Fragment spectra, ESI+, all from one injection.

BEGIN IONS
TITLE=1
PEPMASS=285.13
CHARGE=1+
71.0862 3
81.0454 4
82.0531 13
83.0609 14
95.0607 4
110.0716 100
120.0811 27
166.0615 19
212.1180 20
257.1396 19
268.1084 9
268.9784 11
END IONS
Unassigned. Elutes at 1.3 min.

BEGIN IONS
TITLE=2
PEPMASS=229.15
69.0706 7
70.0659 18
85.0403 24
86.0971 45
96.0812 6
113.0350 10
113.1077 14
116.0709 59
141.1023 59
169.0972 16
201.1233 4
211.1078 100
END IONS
No confident match or formula. Elutes at 1.5 min.

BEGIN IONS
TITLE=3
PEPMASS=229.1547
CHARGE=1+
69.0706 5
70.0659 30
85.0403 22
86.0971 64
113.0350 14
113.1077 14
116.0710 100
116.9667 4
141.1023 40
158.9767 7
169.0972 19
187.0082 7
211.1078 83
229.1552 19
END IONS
No confident match or formula. Elutes at 1.4 min.

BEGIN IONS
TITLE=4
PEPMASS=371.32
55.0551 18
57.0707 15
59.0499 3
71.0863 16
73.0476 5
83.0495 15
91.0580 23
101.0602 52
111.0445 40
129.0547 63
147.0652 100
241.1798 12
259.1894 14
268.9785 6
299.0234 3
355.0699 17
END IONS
No confident match or formula. Elutes at 1.4 min.

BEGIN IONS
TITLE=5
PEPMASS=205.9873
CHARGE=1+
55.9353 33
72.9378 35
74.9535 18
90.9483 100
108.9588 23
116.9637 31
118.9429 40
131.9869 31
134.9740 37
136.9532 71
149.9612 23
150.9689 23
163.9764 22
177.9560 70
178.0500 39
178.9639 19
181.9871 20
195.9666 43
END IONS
Likely inorganic or metal-containing ion. Estimated probability 0.80. Elutes at 1.4 min.

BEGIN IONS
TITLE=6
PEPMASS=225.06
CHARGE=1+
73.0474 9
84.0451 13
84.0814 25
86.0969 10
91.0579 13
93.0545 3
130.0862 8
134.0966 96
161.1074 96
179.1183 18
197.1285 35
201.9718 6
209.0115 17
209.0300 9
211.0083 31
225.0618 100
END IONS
Not annotated. Elutes at 1.4 min.

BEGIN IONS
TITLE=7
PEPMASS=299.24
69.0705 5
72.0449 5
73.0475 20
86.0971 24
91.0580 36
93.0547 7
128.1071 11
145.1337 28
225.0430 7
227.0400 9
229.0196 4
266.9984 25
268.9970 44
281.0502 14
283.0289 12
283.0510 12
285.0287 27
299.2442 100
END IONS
Not annotated. Elutes at 1.5 min.

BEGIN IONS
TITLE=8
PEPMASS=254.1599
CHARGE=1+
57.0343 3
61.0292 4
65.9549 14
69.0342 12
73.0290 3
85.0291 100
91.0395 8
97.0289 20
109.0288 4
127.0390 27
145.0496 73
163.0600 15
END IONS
No annotation. Elutes at 1.4 min.

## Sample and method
Listed for the study as a whole: Alternaria alternata, Alternaria chartarum, Alternaria tenuissima, Arthrinium phaeospermum
Instrument: Q Exactive Plus
Preparation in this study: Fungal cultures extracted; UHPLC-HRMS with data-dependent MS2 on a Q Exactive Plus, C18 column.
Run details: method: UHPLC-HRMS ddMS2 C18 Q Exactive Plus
Project: environmental fungi dataset 01
